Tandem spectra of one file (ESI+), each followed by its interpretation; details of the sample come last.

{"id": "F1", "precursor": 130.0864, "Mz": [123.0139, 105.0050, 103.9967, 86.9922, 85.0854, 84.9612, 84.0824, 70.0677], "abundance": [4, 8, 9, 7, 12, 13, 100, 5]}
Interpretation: Tentative composition C6H12NO2+. This spectrum alone may not be enough to confirm it. tR 0.2 min.

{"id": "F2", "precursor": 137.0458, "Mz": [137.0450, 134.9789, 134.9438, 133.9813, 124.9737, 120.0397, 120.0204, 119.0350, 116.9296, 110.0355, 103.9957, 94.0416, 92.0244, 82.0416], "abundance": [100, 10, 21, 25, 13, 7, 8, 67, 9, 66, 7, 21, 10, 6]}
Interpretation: [M+H]+ of C5H4N4O; a weak lead is Hypoxanthine, Oc1ncnc2nc[nH]c12 or something close to it. Class: Imidazopyrimidines. tR 1.3 min.
Candidates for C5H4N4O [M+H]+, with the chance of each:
  38% Hypoxanthine, Oc1ncnc2nc[nH]c12
  12% Allopurinol, Oc1ncnc2n[nH]cc12
  3% 3,4-dihydroimidazo[4,5-b]pyrazin-5-one, O=c1cnc2nc[nH]c2[nH]1
  47% not listed
Annotated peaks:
  137.0450 C5H5N4O+ precursor
  119.0350 C5H3N4+ (H2O lost)
  110.0355 C4H4N3O+ (HCN lost)
  92.0244 C4H2N3+ (CH3NO lost)

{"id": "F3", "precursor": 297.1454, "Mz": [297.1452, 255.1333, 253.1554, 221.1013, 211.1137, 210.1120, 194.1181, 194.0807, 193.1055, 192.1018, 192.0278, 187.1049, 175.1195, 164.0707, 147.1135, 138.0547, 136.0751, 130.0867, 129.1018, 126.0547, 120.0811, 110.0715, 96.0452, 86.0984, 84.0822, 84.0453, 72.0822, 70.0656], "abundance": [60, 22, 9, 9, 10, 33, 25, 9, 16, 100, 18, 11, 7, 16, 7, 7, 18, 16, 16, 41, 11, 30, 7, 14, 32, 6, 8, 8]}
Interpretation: Low-mass fragments fit 130.0867 C6H12NO2+, 110.0715 C5H8N3+, 96.0452 C5H6NO+, 70.0656 C4H8N+. Often a marker: 110.0715 (histidine immonium); isomers are possible. Ranked ion formulas (unconfirmed): C14H21N2O5+, score 0.13. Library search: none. tR 2.7 min.

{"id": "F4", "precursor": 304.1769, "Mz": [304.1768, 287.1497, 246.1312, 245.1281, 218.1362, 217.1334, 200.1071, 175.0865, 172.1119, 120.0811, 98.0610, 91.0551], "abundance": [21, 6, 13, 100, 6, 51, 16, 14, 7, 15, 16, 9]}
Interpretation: Likely N=C(N)NCCCC1NC(=O)C(Cc2ccccc2)NC1=O or a close isomer (C15H21N5O2, [M+H]+). Class: Carboxylic acids and derivatives. tR 2.8 min.
Candidates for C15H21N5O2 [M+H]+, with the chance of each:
  74% N=C(N)NCCCC1NC(=O)C(Cc2ccccc2)NC1=O
  26% not listed
Annotated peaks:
  304.1768 C15H22N5O2+ precursor
  287.1497 C15H19N4O2+ (NH3 lost)
  245.1281 C14H17N2O2+ (CH5N3 lost)
  217.1334 C13H17N2O+ (C2H5N3O lost)
  200.1071 C13H14NO+
  175.0865 C10H11N2O+
  172.1119 C12H14N+
  98.0610 C5H8NO+
  91.0551 C7H7+

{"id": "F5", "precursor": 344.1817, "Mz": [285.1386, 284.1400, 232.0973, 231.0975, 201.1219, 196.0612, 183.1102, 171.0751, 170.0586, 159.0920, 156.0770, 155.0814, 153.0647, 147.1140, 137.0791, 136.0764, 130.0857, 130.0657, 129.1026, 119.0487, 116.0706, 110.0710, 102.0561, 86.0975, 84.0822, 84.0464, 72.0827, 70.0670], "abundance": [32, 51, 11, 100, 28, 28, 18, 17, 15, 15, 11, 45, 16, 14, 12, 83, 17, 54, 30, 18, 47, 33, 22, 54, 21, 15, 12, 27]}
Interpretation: Tentative composition C15H26N3O6+. Another ion of the same compound would help confirm this. tR 2.8 min.
Annotated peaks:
  232.0973 C13H14NO3+
  231.0975 C9H15N2O5+
  196.0612 C9H10NO4+
  170.0586 C8H10O4+•
  159.0920 C10H11N2+
  156.0770 C6H10N3O2+
  155.0814 C7H11N2O2+
  136.0764 C8H10NO+
  130.0857 C6H12NO2+
  130.0657 C9H8N+
  129.1026 C6H13N2O+
  119.0487 C8H7O+
  116.0706 C5H10NO2+
  110.0710 C5H8N3+
  102.0561 C4H8NO2+
  86.0975 C5H12N+

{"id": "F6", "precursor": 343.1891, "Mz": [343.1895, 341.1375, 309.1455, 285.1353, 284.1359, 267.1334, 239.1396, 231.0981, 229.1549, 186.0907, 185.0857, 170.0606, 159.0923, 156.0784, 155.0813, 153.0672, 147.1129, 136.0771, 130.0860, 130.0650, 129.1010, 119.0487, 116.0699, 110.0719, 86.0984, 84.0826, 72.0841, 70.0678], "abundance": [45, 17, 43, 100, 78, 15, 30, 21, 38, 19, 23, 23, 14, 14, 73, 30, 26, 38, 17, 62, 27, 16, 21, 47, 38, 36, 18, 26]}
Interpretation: Low-mass fragments fit 159.0923 C10H11N2+, 147.1129 C6H15N2O2+, 130.0650 C9H8N+. Often a marker: 130.0650 (indole methylene); isomers are possible. No formula scored well. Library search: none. tR 2.9 min.

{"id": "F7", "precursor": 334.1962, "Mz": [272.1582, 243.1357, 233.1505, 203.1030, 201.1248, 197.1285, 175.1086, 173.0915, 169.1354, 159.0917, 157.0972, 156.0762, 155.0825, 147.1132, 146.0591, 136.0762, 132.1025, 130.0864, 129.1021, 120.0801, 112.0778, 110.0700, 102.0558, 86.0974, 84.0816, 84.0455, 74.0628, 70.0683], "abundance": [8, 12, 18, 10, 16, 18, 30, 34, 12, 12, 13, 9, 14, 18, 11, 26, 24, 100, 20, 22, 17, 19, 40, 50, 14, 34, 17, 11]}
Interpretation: Low-mass fragments fit 173.0915 C7H13N2O3+, 159.0917 C10H11N2+, 157.0972 C7H13N2O2+, 156.0762 C6H10N3O2+, 147.1132 C6H15N2O2+, 136.0762 C8H10NO+, 132.1025 C6H14NO2+, 130.0864 C6H12NO2+, 102.0558 C4H8NO2+, 84.0816 C5H10N+. Often a marker: 136.0762 (tyrosine immonium); isomers are possible. No formula scored well. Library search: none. tR 2.9 min.

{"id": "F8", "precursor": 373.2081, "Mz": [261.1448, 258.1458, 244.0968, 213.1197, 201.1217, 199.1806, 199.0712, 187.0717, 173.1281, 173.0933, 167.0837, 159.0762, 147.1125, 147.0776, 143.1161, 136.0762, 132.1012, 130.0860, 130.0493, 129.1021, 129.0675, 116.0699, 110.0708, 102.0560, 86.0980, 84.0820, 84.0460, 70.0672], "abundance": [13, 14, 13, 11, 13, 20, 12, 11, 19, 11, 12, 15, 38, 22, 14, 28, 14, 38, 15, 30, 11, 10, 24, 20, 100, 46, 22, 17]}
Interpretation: Tentative composition C16H29N4O6+. tR 2.9 min.
Annotated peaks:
  261.1448 C11H21N2O5+
  258.1458 C11H20N3O4+
  244.0968 C14H14NO3+
  213.1197 C5H17N4O5+
  199.1806 C11H23N2O+
  199.0712 C8H11N2O4+
  187.0717 C7H11N2O4+
  173.1281 C8H17N2O2+
  173.0933 C7H13N2O3+
  159.0762 C6H11N2O3+
  147.1125 C6H15N2O2+
  147.0776 C5H11N2O3+
  136.0762 C8H10NO+
  132.1012 C6H14NO2+
  130.0860 C6H12NO2+
  130.0493 C5H8NO3+
  129.1021 C6H13N2O+
  116.0699 C5H10NO2+
  110.0708 C5H8N3+
  102.0560 C4H8NO2+

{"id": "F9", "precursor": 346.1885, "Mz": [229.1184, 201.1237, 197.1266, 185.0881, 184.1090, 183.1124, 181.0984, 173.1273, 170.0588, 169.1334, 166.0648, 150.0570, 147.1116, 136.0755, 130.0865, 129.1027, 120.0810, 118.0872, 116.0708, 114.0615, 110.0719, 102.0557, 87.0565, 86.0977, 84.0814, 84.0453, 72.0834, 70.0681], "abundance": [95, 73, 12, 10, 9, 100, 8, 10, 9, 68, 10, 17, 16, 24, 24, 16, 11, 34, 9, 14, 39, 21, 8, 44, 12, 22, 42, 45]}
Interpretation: Low-mass fragments fit 130.0865 C6H12NO2+, 129.1027 C6H13N2O+, 118.0872 C5H12NO2+, 116.0708 C5H10NO2+, 102.0557 C4H8NO2+, 84.0814 C5H10N+. No formula scored well. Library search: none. tR 3.0 min.

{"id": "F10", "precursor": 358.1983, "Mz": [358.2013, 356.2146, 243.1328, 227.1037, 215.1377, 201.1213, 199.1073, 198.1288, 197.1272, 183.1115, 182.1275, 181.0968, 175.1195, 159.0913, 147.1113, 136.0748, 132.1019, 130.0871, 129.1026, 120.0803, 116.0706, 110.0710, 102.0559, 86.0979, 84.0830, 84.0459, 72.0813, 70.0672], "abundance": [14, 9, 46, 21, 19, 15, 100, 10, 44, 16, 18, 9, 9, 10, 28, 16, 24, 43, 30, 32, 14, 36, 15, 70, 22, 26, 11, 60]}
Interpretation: Tentative composition C16H28N3O6+. A better scan would help confirm this. tR 3.1 min.

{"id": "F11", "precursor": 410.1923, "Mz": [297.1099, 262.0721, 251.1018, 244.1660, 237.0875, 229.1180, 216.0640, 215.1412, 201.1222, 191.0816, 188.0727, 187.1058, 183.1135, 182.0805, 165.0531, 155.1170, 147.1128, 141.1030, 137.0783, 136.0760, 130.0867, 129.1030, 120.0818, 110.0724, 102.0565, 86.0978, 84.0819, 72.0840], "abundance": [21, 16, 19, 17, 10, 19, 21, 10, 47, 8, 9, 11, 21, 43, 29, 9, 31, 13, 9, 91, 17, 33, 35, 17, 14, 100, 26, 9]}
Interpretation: C19H28N3O7+; most likely C19H27N3O7 as [M+H]+. No structure assigned. tR 3.1 min.
Candidates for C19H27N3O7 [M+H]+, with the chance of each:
  20% Leu-Asp-Tyr, CC(C)CC(N)C(=O)NC(CC(=O)O)C(=O)NC(Cc1ccc(O)cc1)C(=O)O
  11% Ile-Asp-Tyr, CCC(C)C(N)C(=O)NC(CC(=O)O)C(=O)NC(Cc1ccc(O)cc1)C(=O)O
  69% not listed
Annotated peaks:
  297.1099 C13H17N2O6+
  262.0721 C13H12NO5+
  251.1018 C12H15N2O4+
  244.1660 C11H22N3O3+
  237.0875 C11H13N2O4+
  229.1180 C10H17N2O4+
  216.0640 C9H12O6+•
  215.1412 C13H17N3+•
  191.0816 C10H11N2O2+
  183.1135 C9H15N2O2+
  182.0805 C9H12NO3+
  165.0531 C7H7N3O2+•
  147.1128 C6H15N2O2+
  141.1030 C7H13N2O+
  136.0760 C8H10NO+
  130.0867 C6H12NO2+
  129.1030 C6H13N2O+

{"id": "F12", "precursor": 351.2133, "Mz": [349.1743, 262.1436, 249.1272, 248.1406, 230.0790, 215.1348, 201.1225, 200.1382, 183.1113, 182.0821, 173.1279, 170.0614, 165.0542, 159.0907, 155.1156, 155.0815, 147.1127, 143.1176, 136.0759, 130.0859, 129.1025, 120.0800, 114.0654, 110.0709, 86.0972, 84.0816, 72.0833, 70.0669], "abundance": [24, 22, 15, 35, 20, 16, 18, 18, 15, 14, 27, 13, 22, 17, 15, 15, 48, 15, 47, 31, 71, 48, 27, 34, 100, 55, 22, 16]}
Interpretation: Low-mass fragments fit 147.1127 C6H15N2O2+, 136.0759 C8H10NO+, 129.1025 C6H13N2O+, 110.0709 C5H8N3+, 86.0972 C5H12N+, 84.0816 C5H10N+. Often a marker: 136.0759 (tyrosine immonium), 110.0709 (histidine immonium), 86.0972 (leucine or isoleucine immonium); isomers are possible. No formula scored well. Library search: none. tR 3.2 min.

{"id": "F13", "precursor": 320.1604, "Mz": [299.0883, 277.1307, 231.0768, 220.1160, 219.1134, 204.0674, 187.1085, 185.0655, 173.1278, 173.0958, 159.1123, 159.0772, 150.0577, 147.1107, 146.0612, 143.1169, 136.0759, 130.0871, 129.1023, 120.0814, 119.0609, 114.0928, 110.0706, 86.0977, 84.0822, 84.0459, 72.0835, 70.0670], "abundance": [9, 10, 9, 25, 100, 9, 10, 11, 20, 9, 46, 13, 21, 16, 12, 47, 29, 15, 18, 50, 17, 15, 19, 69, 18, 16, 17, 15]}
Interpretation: Low-mass fragments fit 136.0759 C8H10NO+, 130.0871 C6H12NO2+, 129.1023 C6H13N2O+, 119.0609 C7H7N2+. Often a marker: 136.0759 (tyrosine immonium); isomers are possible. No formula scored well. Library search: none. tR 3.2 min.

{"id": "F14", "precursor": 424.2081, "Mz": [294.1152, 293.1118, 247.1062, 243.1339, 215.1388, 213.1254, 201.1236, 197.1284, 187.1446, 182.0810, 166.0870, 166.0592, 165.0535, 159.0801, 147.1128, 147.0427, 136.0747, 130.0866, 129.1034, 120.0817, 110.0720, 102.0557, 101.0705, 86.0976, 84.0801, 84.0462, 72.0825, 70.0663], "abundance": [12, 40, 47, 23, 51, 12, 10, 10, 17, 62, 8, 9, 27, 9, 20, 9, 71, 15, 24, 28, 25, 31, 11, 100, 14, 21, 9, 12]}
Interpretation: Composition C20H30N3O7+; not identified further. tR 3.2 min.
Annotated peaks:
  243.1339 C11H19N2O4+
  215.1388 C10H19N2O3+
  213.1254 C13H15N3+•
  201.1236 C9H17N2O3+
  197.1284 C10H17N2O2+
  187.1446 C9H19N2O2+
  182.0810 C9H12NO3+
  166.0870 C9H12NO2+
  165.0535 C7H7N3O2+•
  159.0801 C11H11O+
  147.1128 C6H15N2O2+
  130.0866 C6H12NO2+
  110.0720 C5H8N3+
  102.0557 C4H8NO2+
  101.0705 C4H9N2O+
  84.0801 C5H10N+

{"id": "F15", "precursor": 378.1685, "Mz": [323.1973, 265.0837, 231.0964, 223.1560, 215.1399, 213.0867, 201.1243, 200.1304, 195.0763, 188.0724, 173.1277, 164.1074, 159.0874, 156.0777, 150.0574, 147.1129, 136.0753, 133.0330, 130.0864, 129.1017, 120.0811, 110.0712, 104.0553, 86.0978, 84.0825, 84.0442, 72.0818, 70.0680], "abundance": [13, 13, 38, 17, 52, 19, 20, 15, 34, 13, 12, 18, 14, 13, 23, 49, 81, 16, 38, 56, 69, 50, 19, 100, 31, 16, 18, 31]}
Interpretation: Low-mass fragments fit 164.1074 C10H14NO+, 147.1129 C6H15N2O2+, 130.0864 C6H12NO2+, 110.0712 C5H8N3+, 84.0442 C4H6NO+. Often a marker: 110.0712 (histidine immonium), 84.0442 (glutamate or glutamine fragment); isomers are possible. No formula scored well. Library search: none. tR 3.2 min.

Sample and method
Species: Mus musculus
MS platform: maXis
Preparation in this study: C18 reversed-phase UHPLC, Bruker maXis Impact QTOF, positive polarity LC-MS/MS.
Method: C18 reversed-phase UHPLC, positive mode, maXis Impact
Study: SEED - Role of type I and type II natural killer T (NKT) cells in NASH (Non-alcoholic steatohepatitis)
